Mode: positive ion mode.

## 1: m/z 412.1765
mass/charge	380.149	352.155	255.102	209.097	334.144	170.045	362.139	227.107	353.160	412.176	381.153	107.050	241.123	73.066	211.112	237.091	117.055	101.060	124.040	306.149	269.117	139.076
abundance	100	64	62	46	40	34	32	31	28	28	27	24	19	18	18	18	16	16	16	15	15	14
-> Likely metal adduct ion. RT 5.1 min.

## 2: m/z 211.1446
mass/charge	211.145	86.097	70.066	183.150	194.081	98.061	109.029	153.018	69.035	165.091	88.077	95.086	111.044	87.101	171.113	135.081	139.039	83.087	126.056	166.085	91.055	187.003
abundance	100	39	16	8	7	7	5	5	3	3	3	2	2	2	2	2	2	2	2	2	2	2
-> [M+H]+ of C11H18N2O2; probably Cyclo(proline-leucine), CC(C)CC1NC(=O)C2CCCN2C1=O or a near isomer. Likely class: Carboxylic acids and derivatives. RT 5.1 min.
Assigned peaks: m/z 69.035 C4H5O+; m/z 70.066 C4H8N+; m/z 83.087 C6H11+; m/z 86.097 C5H12N+; m/z 88.077 C4H10NO+; m/z 91.055 C7H7+; m/z 95.086 C7H11+; m/z 98.061 C5H8NO+; m/z 109.029 C6H5O2+; m/z 111.044 C6H7O2+; m/z 126.056 C6H8NO2+ (loss of C5H11N); m/z 135.081 C9H11O+ (loss of C2H8N2O); m/z 165.091 C10H13O2+ (loss of CH6N2); m/z 171.113 C8H15N2O2+ (loss of C3H4); m/z 183.150 C10H19N2O+ (loss of CO); m/z 211.145 C11H19N2O2+ (precursor)
Ranked candidates for C11H18N2O2 [M+H]+: Cyclo(proline-leucine), CC(C)CC1NC(=O)C2CCCN2C1=O: 44%; not listed: 56%

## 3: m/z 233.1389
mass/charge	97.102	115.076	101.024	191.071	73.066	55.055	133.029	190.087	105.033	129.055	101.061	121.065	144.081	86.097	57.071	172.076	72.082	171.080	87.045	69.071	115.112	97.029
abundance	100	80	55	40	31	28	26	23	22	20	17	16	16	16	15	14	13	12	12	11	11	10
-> By mass alone: 144.081 C10H10N+, 129.055 C6H9O3+, 115.112 C7H15O+, 101.061 C5H9O2+, 101.024 C4H5O3+, 97.102 C7H13+, 87.045 C4H7O2+, 86.097 C5H12N+, 73.066 C4H9O+, 72.082 C4H10N+, 69.071 C5H9+, 57.071 C4H9+, 55.055 C4H7+. Often a marker: 86.097 (leucine or isoleucine immonium); isomers are possible. RT 5.1 min.

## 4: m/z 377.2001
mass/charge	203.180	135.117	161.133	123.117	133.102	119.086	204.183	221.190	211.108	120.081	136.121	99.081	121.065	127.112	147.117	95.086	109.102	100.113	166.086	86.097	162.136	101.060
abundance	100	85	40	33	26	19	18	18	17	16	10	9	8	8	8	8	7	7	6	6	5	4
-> By mass alone: 161.133 C12H17+, 147.117 C11H15+, 135.117 C10H15+, 133.102 C10H13+, 123.117 C9H15+, 120.081 C8H10N+, 119.086 C9H11+, 109.102 C8H13+, 100.113 C6H14N+, 99.081 C6H11O+, 95.086 C7H11+, 86.097 C5H12N+. Often a marker: 120.081 (phenylalanine immonium); isomers are possible. RT 5.1 min.

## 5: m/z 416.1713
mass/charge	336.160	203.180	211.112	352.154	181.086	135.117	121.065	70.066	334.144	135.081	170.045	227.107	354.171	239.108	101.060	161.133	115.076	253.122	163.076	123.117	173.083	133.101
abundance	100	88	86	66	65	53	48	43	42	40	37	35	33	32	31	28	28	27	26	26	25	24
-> Probably not a sample metabolite as such: calcium adduct ion, CaC16H30N3O7+. RT 5.1 min.

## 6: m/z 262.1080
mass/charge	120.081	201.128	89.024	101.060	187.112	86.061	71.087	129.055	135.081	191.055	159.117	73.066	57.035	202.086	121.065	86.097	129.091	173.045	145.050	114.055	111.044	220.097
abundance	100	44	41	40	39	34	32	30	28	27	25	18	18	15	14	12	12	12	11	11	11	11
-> Likely formula C14H15NO4 ([M+H]+, ion C14H16NO4+). RT 5.1 min.
Assigned peaks: m/z 57.035 C3H5O+; m/z 71.087 C5H11+; m/z 73.066 C4H9O+; m/z 86.061 C4H8NO+; m/z 89.024 C3H5O3+; m/z 101.060 C5H9O2+; m/z 111.044 C6H7O2+; m/z 114.055 C5H8NO2+; m/z 120.081 C8H10N+; m/z 121.065 C8H9O+; m/z 129.055 C6H9O3+; m/z 135.081 C9H11O+; m/z 145.050 C6H9O4+; m/z 159.117 C12H15+; m/z 187.112 C13H15O+ (loss of CHNO3); m/z 202.086 C12H12NO2+ (loss of C2H4O2); m/z 220.097 C12H14NO3+ (loss of C2H2O)

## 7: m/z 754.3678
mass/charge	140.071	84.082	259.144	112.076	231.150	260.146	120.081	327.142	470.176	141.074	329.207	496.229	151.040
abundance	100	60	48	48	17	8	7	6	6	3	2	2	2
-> By mass alone: 120.081 C8H10N+, 84.082 C5H10N+. Often a marker: 84.082 (lysine or pipecolate immonium); isomers are possible. RT 5.1 min.

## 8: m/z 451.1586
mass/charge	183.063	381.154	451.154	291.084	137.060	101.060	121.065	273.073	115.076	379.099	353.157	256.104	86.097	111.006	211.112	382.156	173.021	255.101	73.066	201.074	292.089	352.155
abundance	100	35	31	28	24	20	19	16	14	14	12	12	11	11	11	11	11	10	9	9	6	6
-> By mass alone: 121.065 C8H9O+, 101.060 C5H9O2+, 86.097 C5H12N+, 73.066 C4H9O+. RT 5.1 min.

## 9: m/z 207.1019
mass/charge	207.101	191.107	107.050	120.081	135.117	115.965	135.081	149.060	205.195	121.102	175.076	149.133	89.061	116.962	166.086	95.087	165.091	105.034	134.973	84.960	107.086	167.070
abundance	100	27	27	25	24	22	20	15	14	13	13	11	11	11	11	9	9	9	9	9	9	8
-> Losses from the precursor: CH4O to 175.076, C2H2O to 165.091, C3H2O3 to 121.102. By mass alone: 135.117 C10H15+, 121.102 C9H13+, 107.086 C8H11+, 107.050 C7H7O+, 95.087 C7H11+, 89.061 C4H9O2+. Often a marker: 89.061 (polyethylene glycol unit); isomers are possible. RT 5.1 min.

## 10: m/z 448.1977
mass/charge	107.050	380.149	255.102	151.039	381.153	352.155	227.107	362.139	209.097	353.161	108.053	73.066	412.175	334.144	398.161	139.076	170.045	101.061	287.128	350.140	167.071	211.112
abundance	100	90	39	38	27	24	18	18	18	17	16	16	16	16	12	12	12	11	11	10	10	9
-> Tentative formulas, best first: C23H30NO8+ (score 0.50, explains 96%). By mass alone: 107.050 C7H7O+, 101.061 C5H9O2+, 73.066 C4H9O+. RT 5.1 min.

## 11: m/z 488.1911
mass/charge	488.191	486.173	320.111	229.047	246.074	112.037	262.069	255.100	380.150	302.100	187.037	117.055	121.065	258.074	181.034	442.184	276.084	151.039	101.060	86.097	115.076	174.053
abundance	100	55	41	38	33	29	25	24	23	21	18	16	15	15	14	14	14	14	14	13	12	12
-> By mass alone: 117.055 C5H9O3+, 101.060 C5H9O2+, 86.097 C5H12N+. Often a marker: 86.097 (leucine or isoleucine immonium); isomers are possible. RT 5.1 min.

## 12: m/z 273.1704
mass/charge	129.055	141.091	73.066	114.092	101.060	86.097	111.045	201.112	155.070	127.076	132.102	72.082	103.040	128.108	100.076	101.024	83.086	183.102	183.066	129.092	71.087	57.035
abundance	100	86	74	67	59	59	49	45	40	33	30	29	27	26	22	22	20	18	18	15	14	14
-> By mass alone: 103.040 C4H7O3+, 101.060 C5H9O2+, 101.024 C4H5O3+, 100.076 C5H10NO+, 86.097 C5H12N+, 83.086 C6H11+, 73.066 C4H9O+, 72.082 C4H10N+, 71.087 C5H11+, 57.035 C3H5O+. Often a marker: 86.097 (leucine or isoleucine immonium); isomers are possible. RT 5.2 min.

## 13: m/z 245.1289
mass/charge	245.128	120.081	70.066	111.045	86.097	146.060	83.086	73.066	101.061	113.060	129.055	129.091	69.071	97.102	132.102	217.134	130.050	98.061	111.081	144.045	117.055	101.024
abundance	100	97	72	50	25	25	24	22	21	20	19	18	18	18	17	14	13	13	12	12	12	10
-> Ion formula probably C14H17N2O2+. RT 5.2 min.
Assigned peaks: m/z 69.071 C5H9+; m/z 70.066 C4H8N+; m/z 73.066 C4H9O+; m/z 83.086 C6H11+; m/z 86.097 C5H12N+; m/z 97.102 C7H13+; m/z 98.061 C5H8NO+; m/z 101.061 C5H9O2+; m/z 111.045 C6H7O2+; m/z 111.081 C7H11O+; m/z 113.060 C6H9O2+; m/z 120.081 C8H10N+; m/z 129.091 C7H13O2+; m/z 144.045 C9H6NO+; m/z 146.060 C9H8NO+ (loss of C5H9NO); m/z 217.134 C13H17N2O+ (loss of CO)
Ranked candidates: cyclo(L-Phe-D-Pro), O=C1NC(Cc2ccccc2)C(=O)N2CCCC12 as [M+H]+: 21%; Prolylyphenylalanine, O=C(O)C(Cc1ccccc1)NC(=O)C1CCCN1 as [M+H-H2O]+: 5%; not listed: 74%

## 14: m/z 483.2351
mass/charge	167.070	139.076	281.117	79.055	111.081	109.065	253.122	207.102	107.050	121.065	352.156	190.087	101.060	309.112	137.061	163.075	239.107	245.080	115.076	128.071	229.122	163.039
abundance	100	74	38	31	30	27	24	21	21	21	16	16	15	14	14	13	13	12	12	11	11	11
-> By mass alone: 109.065 C7H9O+, 107.050 C7H7O+, 101.060 C5H9O2+, 79.055 C6H7+. RT 5.2 min.

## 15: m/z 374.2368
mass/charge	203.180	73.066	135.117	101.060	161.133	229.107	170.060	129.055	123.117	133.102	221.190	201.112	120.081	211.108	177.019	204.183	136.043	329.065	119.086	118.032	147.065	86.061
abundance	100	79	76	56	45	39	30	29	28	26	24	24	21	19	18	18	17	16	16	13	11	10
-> Tentative formulas, best first: C19H36NO4S+ (score 0.24, explains 83%). By mass alone: 161.133 C12H17+, 135.117 C10H15+, 133.102 C10H13+, 123.117 C9H15+, 120.081 C8H10N+, 119.086 C9H11+, 101.060 C5H9O2+, 86.061 C4H8NO+, 73.066 C4H9O+. Often a marker: 120.081 (phenylalanine immonium); isomers are possible. RT 5.2 min.

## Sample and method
Source: Fusarium fujikuroi
MS platform: Q Exactive
Material: culture extract
Treatment: unconditioned medium control
Medium: low-nitrogen ICI medium (6 mM NH4NO3)
Data set: Fusarium
Accession: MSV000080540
